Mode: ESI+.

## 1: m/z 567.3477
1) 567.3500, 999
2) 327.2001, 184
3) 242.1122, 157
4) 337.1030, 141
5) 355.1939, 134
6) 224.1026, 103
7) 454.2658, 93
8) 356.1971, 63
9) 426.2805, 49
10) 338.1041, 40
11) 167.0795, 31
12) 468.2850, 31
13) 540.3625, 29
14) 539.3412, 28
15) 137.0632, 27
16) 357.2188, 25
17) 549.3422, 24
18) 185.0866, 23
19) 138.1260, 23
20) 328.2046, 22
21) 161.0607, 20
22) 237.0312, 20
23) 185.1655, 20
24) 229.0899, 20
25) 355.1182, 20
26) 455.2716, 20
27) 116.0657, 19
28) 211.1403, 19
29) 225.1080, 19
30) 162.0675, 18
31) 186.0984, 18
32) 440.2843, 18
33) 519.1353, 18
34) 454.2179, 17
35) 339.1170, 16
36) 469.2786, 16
Tentative composition C27H47N6O7+. Confidence 0.65. Retention time: 3.7 min.
Possible structures for C27H46N6O7 [M+H]+ (probability): Cyclo(glycylleucylvalylleucylprolylseryl), CC(C)CC1N=C(O)C(C(C)C)N=C(O)C(CC(C)C)N=C(O)CN=C(O)C(CO)N=C(O)C2CCCN2C1=O (0.38); other (0.62)
Assigned peaks: 161.0607: C10H9O2+; 185.1655: C10H21N2O+; 186.0984: C6H12N5O2+; 211.1403: C6H19N4O4+; 224.1026: C10H14N3O3+; 242.1122: C10H16N3O4+; 337.1030: C15H17N2O7+; 339.1170: C15H19N2O7+; 440.2843: C21H38N5O5+; 549.3422: C27H45N6O6+; 567.3500: precursor

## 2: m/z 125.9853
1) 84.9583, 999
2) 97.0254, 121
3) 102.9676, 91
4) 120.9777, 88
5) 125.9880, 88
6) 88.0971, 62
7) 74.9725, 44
Reads as calcium adduct ion (CaC3H4NO2+). Confidence 0.89. Retention time: 3.6 min.

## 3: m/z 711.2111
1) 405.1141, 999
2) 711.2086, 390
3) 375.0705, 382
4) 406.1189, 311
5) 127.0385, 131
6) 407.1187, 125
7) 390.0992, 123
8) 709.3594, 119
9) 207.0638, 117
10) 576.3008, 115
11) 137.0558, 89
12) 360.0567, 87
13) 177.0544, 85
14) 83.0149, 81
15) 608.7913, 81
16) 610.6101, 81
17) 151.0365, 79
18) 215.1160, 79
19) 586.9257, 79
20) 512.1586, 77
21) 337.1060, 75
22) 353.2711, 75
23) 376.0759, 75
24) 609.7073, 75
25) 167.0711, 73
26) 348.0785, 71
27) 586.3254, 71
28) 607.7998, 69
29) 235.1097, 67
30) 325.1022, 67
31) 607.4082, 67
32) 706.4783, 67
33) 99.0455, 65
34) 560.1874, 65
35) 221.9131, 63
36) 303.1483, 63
Tentative composition C32H39O18+. This scan alone may not settle the call. Confidence 0.79. Retention time: 3.7 min.
Assigned peaks: 127.0385: C6H7O3+; 167.0711: C9H11O3+; 177.0544: C10H9O3+; 207.0638: C11H11O4+; 235.1097: C17H15O+; 337.1060: C20H17O5+; 375.0705: C18H15O9+; 405.1141: C20H21O9+; 711.2086: precursor

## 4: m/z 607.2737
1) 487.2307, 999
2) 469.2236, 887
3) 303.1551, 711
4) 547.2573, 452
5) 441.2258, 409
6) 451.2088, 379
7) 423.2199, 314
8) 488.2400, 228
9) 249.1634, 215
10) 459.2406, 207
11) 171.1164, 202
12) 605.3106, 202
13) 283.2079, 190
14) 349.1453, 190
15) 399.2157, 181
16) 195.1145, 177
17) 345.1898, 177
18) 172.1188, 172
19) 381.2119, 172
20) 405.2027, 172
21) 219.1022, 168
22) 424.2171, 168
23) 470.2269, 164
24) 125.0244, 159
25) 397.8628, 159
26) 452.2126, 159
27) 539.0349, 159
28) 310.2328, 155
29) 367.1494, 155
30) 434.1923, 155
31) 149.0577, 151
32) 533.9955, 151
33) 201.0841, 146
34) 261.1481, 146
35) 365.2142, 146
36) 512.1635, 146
Tentative composition C31H43O12+. Confidence 0.82. Retention time: 3.8 min.
Assigned peaks: 125.0244: C6H5O3+; 171.1164: C13H15+; 219.1022: C13H15O3+; 249.1634: C19H21+; 261.1481: C16H21O3+; 345.1898: C17H29O7+; 365.2142: C17H33O8+; 381.2119: C17H33O9+; 399.2157: C24H31O5+; 423.2199: C19H35O10+; 441.2258: C26H33O6+; 487.2307: C27H35O8+; 547.2573: C29H39O10+

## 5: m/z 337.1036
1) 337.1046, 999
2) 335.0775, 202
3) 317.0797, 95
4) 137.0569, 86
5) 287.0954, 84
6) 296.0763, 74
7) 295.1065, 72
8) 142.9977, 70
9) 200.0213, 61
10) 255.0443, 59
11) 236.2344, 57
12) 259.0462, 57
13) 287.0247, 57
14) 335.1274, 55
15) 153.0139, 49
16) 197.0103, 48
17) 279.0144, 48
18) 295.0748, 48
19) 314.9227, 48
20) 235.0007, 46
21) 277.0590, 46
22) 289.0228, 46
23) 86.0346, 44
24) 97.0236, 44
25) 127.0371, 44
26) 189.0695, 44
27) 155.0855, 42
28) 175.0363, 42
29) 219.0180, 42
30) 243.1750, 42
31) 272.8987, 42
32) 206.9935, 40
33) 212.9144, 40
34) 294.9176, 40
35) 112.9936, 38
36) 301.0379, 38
Tentative composition C18H18NaO5+. This ion alone may not settle the call. Retention time: 3.6 min.

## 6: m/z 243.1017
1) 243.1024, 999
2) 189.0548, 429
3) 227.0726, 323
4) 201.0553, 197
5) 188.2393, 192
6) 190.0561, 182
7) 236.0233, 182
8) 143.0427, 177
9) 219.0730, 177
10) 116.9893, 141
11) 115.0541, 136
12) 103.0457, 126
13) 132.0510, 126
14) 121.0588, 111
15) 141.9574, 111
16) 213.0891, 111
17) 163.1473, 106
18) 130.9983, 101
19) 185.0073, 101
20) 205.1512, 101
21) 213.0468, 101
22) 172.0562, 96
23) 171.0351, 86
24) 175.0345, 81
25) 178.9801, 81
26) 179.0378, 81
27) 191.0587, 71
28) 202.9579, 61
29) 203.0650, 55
Tentative composition C15H15O3+. Much of the strong signal is not assigned to this ion. Retention time: 3.4 min.

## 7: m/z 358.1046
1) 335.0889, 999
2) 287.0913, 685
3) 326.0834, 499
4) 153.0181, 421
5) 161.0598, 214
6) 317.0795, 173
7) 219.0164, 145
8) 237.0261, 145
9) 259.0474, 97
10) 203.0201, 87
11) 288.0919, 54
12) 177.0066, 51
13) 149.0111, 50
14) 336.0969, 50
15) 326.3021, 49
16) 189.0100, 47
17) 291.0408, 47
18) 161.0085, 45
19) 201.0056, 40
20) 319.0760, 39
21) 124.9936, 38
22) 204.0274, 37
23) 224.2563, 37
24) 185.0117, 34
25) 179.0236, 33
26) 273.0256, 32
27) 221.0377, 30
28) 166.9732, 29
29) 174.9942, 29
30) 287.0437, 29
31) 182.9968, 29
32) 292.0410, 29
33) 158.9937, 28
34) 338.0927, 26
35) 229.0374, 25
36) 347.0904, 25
Reads as metal adduct ion. Confidence 0.55. Retention time: 3.5 min.

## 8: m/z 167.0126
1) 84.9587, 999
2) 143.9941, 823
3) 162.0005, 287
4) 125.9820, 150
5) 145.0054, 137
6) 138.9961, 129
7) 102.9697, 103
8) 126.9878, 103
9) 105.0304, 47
Reads as inorganic or metal-containing ion. Confidence 0.80. Retention time: 3.8 min.

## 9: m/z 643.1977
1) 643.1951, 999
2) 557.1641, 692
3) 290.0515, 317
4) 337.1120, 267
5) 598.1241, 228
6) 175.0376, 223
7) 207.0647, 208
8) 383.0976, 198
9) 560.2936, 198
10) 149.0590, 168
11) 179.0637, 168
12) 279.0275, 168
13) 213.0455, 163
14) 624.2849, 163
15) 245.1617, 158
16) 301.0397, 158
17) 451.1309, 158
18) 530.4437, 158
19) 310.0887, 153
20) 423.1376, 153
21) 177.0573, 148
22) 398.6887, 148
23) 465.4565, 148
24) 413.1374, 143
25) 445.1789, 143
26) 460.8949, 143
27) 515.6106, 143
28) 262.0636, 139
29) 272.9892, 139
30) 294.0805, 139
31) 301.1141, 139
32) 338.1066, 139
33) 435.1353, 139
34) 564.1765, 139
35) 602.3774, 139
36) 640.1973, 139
Tentatively COc1cc(C2Oc3c(OC)cc(C=CC(=O)OCC4OC(OC(C)(C)C(=O)O)C(O)C(O)C4O)cc3C2CO)ccc1O or a related isomer (C30H36O14, [M+Na]+). This scan alone may not settle the call. Confidence 0.64. Retention time: 3.5 min.
Possible structures for C30H36O14 [M+Na]+ (probability): COc1cc(C2Oc3c(OC)cc(C=CC(=O)OCC4OC(OC(C)(C)C(=O)O)C(O)C(O)C4O)cc3C2CO)ccc1O (0.64); other (0.36)
Assigned peaks: 149.0590: C9H9O2+; 207.0647: C11H11O4+; 272.9892: C9H5O10+; 301.1141: C10H21O10+; 413.1374: C24H22NaO5+; 423.1376: C22H24NaO7+; 643.1951: precursor

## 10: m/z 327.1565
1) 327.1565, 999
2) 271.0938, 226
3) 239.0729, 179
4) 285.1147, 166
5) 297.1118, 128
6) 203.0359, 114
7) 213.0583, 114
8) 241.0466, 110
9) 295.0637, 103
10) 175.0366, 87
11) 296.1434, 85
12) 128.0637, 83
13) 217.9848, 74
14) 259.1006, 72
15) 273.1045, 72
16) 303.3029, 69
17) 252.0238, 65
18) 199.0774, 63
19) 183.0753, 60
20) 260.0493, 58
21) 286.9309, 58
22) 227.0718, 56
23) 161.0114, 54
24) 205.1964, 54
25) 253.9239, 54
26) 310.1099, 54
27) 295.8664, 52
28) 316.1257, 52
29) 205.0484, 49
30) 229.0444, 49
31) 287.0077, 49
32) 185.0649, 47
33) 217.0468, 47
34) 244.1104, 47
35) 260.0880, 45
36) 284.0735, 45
The ion is C20H23O4+. This scan alone may not settle the call. Retention time: 3.4 min.

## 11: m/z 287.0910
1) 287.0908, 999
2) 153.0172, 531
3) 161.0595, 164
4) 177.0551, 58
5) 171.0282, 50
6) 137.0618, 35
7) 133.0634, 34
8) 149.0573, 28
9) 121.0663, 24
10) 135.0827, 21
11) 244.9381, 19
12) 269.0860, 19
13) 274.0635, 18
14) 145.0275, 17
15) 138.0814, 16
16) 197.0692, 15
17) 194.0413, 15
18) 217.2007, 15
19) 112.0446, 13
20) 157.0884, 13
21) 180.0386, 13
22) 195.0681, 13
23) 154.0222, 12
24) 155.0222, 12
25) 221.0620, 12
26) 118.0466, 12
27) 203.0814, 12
[M+H]+ of C16H14O5, probably isosakuranetin, COc1ccc(C2CC(=O)c3c(O)cc(O)cc3O2)cc1. Likely class: Flavonoids. Confidence 0.85. Retention time: 3.6 min.
Possible structures for C16H14O5 [M+H]+ (probability): isosakuranetin, COc1ccc(C2CC(=O)c3c(O)cc(O)cc3O2)cc1 (0.85); other (0.15)
Assigned peaks: 133.0634: C9H9O+; 153.0172: C7H5O4+; 161.0595: C10H9O2+; 171.0282: C7H7O5+; 177.0551: C10H9O3+; 287.0908: precursor

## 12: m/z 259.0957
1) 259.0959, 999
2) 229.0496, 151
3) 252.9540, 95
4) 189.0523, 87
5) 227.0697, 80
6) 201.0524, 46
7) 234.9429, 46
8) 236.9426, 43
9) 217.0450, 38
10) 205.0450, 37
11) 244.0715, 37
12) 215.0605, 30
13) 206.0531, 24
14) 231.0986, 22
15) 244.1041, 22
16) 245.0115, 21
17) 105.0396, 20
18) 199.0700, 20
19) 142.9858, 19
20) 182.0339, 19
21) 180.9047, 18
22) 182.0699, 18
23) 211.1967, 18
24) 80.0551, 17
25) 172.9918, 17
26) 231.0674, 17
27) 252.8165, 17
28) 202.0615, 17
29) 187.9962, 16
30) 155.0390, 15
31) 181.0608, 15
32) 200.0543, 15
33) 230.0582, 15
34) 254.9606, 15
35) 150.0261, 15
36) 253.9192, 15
Ion C15H15O4+, likely [M+H]+ of C15H14O4; structure open. Retention time: 3.8 min.

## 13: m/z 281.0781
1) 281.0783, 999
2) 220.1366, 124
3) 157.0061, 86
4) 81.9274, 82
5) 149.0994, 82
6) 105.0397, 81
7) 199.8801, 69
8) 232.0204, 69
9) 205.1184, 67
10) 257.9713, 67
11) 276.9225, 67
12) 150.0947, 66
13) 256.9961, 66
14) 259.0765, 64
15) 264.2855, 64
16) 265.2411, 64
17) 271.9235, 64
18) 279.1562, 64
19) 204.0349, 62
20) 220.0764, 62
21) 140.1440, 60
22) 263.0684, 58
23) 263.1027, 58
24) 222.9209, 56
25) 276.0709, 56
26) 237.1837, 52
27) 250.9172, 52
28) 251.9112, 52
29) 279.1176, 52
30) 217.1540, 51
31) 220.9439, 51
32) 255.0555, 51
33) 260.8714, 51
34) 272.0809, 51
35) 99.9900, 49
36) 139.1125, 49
Tentative composition C15H14NaO4+. This ion alone may not settle the call. Retention time: 3.5 min.

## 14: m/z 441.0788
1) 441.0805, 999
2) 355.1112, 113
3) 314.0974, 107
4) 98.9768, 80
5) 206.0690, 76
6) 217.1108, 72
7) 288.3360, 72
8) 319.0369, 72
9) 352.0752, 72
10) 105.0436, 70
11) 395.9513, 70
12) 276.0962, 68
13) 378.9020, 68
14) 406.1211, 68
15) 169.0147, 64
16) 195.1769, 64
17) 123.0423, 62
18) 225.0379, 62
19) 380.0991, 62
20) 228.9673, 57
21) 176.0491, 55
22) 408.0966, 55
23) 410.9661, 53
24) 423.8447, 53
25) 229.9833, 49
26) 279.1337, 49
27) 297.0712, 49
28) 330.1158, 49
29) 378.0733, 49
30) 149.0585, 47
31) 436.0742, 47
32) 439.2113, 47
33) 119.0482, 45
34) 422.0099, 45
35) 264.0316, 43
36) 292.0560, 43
Tentative composition C20H18NaO10+. This scan alone may not settle the call. Retention time: 3.6 min.

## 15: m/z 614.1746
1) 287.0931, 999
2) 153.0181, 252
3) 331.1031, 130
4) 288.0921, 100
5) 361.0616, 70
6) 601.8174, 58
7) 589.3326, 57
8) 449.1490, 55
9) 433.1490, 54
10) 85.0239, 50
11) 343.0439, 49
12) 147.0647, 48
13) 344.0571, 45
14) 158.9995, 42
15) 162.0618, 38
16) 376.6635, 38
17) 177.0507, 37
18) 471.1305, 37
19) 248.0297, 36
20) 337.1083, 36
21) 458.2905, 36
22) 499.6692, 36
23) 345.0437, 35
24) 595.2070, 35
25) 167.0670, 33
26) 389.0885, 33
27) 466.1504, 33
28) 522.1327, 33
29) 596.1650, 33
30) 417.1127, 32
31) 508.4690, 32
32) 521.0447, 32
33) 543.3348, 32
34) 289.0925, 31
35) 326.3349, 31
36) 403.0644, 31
Tentative composition C26H32NO16+. Confidence 0.60. Retention time: 3.6 min.
Assigned peaks: 147.0647: C6H11O4+; 153.0181: C7H5O4+; 288.0921: C8H18NO10+; 331.1031: C14H19O9+; 343.0439: C17H11O8+; 361.0616: C10H17O14+; 433.1490: C22H25O9+

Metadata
Organism or sample type: Citrus sinensis
Acquired on: maXis 4G
Preparation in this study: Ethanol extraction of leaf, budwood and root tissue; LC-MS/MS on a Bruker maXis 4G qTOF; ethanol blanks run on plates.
Sample: health: Survivor; strain: Ruby Red scion; genotype: rootstock 897 (Cleo x Flying Dragon Trifoliate); setting: orchard grove; material: Budwood; extract: ethanol; disease rating: 2.5
Dataset: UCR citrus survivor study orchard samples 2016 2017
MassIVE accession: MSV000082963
